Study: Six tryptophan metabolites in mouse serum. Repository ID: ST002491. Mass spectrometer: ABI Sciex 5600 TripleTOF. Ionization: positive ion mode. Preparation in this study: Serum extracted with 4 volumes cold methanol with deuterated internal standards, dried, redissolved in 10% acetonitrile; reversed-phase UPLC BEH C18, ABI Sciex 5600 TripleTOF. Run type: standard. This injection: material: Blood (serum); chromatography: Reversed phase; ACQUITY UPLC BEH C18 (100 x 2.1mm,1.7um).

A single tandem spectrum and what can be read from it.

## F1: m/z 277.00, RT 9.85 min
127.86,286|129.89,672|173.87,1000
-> Reads as inorganic or metal-containing ion. This scan alone may not settle the call.
